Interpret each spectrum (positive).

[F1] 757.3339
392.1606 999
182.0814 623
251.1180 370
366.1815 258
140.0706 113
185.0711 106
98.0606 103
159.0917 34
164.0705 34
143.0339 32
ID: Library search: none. Formula candidates: C30H53N4O18+ (98% of fragment height). By mass alone: 98.0606 C5H8NO+. It comes off at 13.4 min.

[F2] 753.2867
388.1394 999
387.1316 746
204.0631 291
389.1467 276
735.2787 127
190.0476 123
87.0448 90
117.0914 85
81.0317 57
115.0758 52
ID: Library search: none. Formula candidates: C38H45N2O14+ (91% of fragment height). The first would be C38H44N2O14 as [M+H]+. Under C38H45N2O14+: fragment formulas: 735.2787 C38H43N2O13+, 389.1467 C17H25O10+, 388.1394 C20H22NO7+, 117.0914 C6H13O2+, 115.0758 C6H11O2+, 87.0448 C4H7O2+. Neutral losses: H2O to 735.2787. It comes off at 13.5 min.

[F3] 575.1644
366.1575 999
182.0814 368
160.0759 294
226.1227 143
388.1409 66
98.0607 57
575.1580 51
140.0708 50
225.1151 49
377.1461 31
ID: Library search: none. Formula candidates: C28H28N2NaO10+ (96% of fragment height). By mass alone: 98.0607 C5H8NO+. It comes off at 13.5 min.

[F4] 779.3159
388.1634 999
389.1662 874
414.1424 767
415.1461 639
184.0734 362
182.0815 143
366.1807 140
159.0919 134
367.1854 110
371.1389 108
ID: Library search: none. No confident formula. By mass alone: 159.0919 C10H11N2+. It comes off at 13.6 min.

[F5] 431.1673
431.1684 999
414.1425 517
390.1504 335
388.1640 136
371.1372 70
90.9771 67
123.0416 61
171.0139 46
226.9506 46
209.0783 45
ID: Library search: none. No confident formula. Neutral losses: NH3 to 414.1425. It comes off at 13.7 min.

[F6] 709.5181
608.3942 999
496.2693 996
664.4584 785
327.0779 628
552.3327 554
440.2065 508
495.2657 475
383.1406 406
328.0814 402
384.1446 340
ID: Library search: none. No confident formula. It comes off at 13.7 min.

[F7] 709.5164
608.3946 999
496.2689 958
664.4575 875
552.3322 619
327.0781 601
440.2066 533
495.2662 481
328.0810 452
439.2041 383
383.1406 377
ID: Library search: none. No confident formula. It comes off at 13.7 min.

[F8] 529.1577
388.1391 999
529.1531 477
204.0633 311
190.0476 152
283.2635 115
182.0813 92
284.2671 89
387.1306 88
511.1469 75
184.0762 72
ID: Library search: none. Formula candidates: C27H26N2NaO8+ (84% of fragment height). Neutral losses: C2H8NO4P to 388.1391. It comes off at 13.8 min.

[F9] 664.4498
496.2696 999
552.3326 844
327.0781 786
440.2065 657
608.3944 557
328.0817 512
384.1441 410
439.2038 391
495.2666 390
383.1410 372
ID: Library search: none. No confident formula. It comes off at 13.8 min.

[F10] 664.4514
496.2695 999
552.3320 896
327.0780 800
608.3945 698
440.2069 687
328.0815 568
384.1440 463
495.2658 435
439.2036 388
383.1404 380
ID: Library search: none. No confident formula. It comes off at 13.8 min.

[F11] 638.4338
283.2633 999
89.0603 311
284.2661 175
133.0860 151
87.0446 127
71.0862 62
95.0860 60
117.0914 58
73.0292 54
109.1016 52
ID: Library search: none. No confident formula. By mass alone: 133.0860 C6H13O3+, 117.0914 C6H13O2+, 109.1016 C8H13+, 95.0860 C7H11+, 89.0603 C4H9O2+, 87.0446 C4H7O2+, 73.0292 C3H5O2+, 71.0862 C5H11+. Often a marker: 133.0860 (polyethylene glycol unit), 89.0603 (polyethylene glycol unit); isomers are possible. It comes off at 13.8 min.

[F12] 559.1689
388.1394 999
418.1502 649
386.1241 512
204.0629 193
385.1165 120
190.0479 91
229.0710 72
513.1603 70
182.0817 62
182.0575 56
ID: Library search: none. Formula candidates: C28H28N2NaO9+ (95% of fragment height). Neutral losses: C2H8NO4P to 418.1502. It comes off at 13.8 min.

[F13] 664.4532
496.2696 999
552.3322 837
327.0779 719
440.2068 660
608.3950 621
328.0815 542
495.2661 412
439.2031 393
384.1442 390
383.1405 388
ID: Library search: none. Formula candidates: C34H67NO9P+ (69% of fragment height). It comes off at 13.8 min.

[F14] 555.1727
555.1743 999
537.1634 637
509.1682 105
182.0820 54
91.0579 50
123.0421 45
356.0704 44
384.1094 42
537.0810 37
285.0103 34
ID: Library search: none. No confident formula. Neutral losses: H2O to 537.1634, CH2O2 to 509.1682. It comes off at 13.9 min.

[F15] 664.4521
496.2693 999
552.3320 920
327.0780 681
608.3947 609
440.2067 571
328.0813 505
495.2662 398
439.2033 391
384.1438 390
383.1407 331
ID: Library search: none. Formula candidates: C34H67NO9P+ (73% of fragment height). It comes off at 13.9 min.

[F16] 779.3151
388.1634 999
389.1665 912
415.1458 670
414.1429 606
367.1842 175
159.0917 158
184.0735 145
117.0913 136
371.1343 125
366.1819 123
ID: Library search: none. No confident formula. By mass alone: 159.0917 C10H11N2+, 117.0913 C6H13O2+. Often a marker: 159.0917 (tryptophan immonium); isomers are possible. It comes off at 14.0 min.

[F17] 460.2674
119.0859 999 C9H11+
135.0806 189 C9H11O+
107.0860 102 C8H11+
176.0923 39
415.2126 38
72.0815 35
91.0547 32
116.0711 30
84.0450 27
129.0550 26
ID: Best ion formula, uncertain: C25H35N5NaO2+. This scan alone may not settle the call. Estimated probability 0.84. It comes off at 14.0 min.
Chance of each structure for C25H35N5O2 [M+Na]+: N=C(N)c1ccc(OCCCC2CCN(CCCOc3ccc(C(=N)N)cc3)CC2)cc1 0.11; not listed 0.89

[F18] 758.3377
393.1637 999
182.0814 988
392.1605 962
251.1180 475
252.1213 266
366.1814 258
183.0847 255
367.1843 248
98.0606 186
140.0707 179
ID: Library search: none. No confident formula. By mass alone: 140.0707 C7H10NO2+, 98.0606 C5H8NO+. It comes off at 14.0 min.

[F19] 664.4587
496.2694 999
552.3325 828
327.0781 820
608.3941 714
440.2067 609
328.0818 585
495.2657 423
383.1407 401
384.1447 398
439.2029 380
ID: Best ion formula, uncertain: C42H64O4P+. The selected precursor is its M+1 isotope peak. It comes off at 14.0 min.

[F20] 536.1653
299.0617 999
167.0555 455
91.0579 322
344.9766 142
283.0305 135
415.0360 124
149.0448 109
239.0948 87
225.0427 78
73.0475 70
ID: Reads as siloxane background ion. Estimated probability 0.95. It comes off at 14.1 min.

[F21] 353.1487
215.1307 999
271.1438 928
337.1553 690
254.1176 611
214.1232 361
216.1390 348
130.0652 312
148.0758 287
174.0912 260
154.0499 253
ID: Probably not a sample metabolite as such: calcium adduct ion, CaC14H25N4O4+. Estimated probability 0.61. It comes off at 14.1 min.

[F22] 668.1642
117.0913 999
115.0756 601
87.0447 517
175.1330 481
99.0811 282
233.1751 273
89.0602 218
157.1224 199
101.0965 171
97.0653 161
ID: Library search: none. No confident formula. By mass alone: 117.0913 C6H13O2+, 115.0756 C6H11O2+, 101.0965 C6H13O+, 99.0811 C6H11O+, 97.0653 C6H9O+, 89.0602 C4H9O2+, 87.0447 C4H7O2+. Often a marker: 89.0602 (polyethylene glycol unit); isomers are possible. It comes off at 14.2 min.

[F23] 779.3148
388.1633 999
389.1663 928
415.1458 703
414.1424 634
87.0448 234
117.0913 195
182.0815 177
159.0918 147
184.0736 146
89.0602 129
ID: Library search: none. No confident formula. By mass alone: 159.0918 C10H11N2+, 117.0913 C6H13O2+, 89.0602 C4H9O2+, 87.0448 C4H7O2+. It comes off at 14.3 min.

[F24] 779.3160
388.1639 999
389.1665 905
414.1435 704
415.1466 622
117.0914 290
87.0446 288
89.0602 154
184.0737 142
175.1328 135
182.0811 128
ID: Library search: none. No confident formula. By mass alone: 117.0914 C6H13O2+, 89.0602 C4H9O2+, 87.0446 C4H7O2+. Often a marker: 89.0602 (polyethylene glycol unit); isomers are possible. It comes off at 14.3 min.

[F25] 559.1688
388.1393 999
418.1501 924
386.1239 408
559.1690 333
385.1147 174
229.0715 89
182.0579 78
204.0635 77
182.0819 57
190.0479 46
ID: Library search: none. Formula candidates: C28H28N2NaO9+ (97% of fragment height). Neutral losses: C2H8NO4P to 418.1501. It comes off at 14.3 min.

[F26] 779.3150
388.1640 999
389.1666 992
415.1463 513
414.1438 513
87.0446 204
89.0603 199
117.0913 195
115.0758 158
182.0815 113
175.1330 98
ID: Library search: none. No confident formula. By mass alone: 117.0913 C6H13O2+, 115.0758 C6H11O2+, 89.0603 C4H9O2+, 87.0446 C4H7O2+. Often a marker: 89.0603 (polyethylene glycol unit); isomers are possible. It comes off at 14.3 min.

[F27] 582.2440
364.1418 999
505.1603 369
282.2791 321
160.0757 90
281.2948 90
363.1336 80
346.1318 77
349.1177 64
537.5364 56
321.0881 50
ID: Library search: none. Formula candidates: C30H36N3O9+ (83% of fragment height). It comes off at 14.4 min.

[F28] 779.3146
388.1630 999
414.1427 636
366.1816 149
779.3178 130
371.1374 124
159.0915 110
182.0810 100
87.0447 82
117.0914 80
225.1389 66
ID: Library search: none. No confident formula. By mass alone: 117.0914 C6H13O2+, 87.0447 C4H7O2+. It comes off at 14.4 min.

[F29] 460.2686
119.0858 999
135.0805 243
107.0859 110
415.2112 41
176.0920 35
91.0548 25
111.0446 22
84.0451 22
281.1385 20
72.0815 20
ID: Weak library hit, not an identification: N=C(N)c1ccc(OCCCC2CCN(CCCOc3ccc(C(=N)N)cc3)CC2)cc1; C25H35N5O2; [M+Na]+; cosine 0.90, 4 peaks. Formula candidates: C26H38NO6+ (100% of fragment height). Under C26H38NO6+: assigned ions: 415.2112 C24H31O6+, 135.0805 C9H11O+, 119.0858 C9H11+, 107.0859 C8H11+. It comes off at 14.5 min.

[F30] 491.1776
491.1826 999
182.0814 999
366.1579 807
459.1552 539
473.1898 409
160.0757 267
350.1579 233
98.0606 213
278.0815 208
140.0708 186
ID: Probably not a sample metabolite as such: calcium adduct ion, CaC18H33N3O10+. Estimated probability 0.53. It comes off at 14.6 min.

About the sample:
Acquired on: Q Exactive
Study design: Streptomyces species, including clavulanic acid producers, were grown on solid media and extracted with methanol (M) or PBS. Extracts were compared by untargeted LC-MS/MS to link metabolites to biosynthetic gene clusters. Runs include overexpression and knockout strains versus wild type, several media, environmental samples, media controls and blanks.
This injection: run type: blank
Study: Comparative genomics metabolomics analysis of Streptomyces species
